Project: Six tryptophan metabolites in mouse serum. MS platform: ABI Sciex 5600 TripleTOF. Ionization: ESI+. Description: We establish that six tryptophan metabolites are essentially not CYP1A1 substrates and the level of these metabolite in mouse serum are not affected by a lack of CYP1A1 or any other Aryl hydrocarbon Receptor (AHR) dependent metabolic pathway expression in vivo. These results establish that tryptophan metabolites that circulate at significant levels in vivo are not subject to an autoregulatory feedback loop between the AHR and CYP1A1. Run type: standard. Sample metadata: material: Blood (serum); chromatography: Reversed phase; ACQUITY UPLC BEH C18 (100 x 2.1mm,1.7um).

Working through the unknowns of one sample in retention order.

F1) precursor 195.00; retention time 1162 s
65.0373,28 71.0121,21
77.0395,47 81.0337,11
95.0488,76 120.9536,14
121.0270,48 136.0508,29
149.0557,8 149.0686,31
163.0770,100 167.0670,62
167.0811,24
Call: Likely inorganic or metal-containing ion. A better scan would help confirm this. (p = 0.78)

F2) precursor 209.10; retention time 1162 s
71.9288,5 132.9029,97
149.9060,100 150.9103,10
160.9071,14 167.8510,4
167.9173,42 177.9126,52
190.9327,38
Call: Likely inorganic or metal-containing ion. (p = 0.80)

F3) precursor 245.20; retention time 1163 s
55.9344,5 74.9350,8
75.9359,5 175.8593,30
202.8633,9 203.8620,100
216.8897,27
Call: Likely inorganic or metal-containing ion. (p = 0.80)

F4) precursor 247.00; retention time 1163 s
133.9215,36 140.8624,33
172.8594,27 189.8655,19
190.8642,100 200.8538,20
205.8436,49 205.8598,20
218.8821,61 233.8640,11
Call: Likely inorganic or metal-containing ion. A better scan would help confirm this. (p = 0.78)

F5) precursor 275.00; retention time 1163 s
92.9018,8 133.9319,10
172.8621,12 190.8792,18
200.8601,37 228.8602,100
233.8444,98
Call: Likely inorganic or metal-containing ion. A better scan would help confirm this. (p = 0.78)

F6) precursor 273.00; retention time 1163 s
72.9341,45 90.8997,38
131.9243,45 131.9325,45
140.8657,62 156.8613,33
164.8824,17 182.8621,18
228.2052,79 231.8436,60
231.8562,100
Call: Likely inorganic or metal-containing ion. A better scan would help confirm this. (p = 0.78)

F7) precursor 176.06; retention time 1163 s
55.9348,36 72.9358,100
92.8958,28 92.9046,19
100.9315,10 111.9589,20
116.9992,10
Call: Likely inorganic or metal-containing ion. (p = 0.80)

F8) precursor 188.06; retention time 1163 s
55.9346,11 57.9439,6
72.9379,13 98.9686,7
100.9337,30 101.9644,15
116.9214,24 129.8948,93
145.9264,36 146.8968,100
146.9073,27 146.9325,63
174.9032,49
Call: Likely inorganic or metal-containing ion. (p = 0.80)

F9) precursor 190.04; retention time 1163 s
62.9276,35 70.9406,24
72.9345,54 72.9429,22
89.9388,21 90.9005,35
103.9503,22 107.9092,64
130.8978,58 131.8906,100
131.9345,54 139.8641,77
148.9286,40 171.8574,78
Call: Likely inorganic or metal-containing ion. A better scan would help confirm this. (p = 0.78)

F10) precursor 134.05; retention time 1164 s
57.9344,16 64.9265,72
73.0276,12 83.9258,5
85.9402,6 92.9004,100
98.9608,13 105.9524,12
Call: Likely inorganic or metal-containing ion. (p = 0.80)

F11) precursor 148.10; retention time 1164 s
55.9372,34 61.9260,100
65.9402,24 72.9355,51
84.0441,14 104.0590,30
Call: Likely inorganic or metal-containing ion. A better scan would help confirm this. (p = 0.78)

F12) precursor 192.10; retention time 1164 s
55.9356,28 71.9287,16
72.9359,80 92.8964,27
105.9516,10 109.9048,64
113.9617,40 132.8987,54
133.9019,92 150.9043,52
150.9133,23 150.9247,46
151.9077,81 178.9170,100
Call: Likely inorganic or metal-containing ion. A better scan would help confirm this. (p = 0.78)

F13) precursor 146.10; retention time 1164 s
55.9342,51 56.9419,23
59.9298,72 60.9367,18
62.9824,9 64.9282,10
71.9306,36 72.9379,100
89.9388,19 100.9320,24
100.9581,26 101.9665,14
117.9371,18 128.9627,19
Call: Likely inorganic or metal-containing ion. (p = 0.80)

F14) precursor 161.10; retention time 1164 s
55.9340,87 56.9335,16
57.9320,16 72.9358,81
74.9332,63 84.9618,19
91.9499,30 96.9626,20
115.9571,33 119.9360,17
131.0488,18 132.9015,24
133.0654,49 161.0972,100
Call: Likely inorganic or metal-containing ion. A better scan would help confirm this. (p = 0.78)

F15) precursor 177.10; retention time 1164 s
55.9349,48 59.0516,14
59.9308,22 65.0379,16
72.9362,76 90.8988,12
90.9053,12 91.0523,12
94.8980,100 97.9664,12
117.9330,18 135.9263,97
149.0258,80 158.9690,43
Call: Likely inorganic or metal-containing ion. A better scan would help confirm this. (p = 0.78)

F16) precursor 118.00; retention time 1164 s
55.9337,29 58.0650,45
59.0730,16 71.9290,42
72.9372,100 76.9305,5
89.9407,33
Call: Likely inorganic or metal-containing ion. (p = 0.80)

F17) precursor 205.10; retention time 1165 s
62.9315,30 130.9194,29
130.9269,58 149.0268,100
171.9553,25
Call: Likely inorganic or metal-containing ion. A better scan would help confirm this. (p = 0.78)

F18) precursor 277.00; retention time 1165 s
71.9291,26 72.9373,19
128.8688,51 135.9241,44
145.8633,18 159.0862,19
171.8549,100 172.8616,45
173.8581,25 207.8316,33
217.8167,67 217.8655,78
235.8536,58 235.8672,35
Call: Likely inorganic or metal-containing ion. A better scan would help confirm this. (p = 0.78)

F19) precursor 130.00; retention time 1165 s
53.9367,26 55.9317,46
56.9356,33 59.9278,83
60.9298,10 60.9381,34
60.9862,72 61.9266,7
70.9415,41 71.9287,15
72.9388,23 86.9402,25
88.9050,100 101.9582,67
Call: Likely inorganic or metal-containing ion. (p = 0.80)

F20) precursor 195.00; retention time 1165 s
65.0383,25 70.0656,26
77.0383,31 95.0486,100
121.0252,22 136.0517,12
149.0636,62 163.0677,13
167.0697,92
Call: Likely inorganic or metal-containing ion. A better scan would help confirm this. (p = 0.78)

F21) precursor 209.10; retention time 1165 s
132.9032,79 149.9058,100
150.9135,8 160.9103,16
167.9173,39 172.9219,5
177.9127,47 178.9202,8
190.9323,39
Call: Likely inorganic or metal-containing ion. (p = 0.80) The spectrum may be mixed.

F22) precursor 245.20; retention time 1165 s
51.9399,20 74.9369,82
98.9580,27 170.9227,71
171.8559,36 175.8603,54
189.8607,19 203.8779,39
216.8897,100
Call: Likely inorganic or metal-containing ion. A better scan would help confirm this. (p = 0.78)

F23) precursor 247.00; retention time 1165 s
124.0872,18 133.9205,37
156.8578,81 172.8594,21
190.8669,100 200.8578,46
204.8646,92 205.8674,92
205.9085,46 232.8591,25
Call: Likely inorganic or metal-containing ion. A better scan would help confirm this. (p = 0.78)

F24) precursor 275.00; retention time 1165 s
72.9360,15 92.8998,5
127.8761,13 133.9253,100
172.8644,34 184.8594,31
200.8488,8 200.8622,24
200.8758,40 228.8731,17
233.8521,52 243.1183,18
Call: Likely inorganic or metal-containing ion. (p = 0.80)

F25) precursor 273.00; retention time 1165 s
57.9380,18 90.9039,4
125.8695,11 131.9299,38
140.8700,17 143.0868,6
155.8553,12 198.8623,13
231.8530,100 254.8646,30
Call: Likely inorganic or metal-containing ion. (p = 0.80)

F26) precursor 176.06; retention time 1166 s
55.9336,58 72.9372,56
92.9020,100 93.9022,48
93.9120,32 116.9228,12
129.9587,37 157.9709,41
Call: Likely inorganic or metal-containing ion. (p = 0.80)

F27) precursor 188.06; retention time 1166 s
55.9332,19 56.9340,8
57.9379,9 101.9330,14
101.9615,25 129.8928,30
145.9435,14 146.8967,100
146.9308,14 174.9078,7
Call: Likely inorganic or metal-containing ion. (p = 0.80)

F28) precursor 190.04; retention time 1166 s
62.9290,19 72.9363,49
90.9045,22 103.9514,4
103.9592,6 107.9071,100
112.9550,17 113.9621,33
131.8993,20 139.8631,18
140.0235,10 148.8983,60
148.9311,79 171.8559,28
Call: Likely inorganic or metal-containing ion. (p = 0.80)

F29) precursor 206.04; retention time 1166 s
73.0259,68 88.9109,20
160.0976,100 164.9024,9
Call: Likely inorganic or metal-containing ion. A better scan would help confirm this. (p = 0.78)
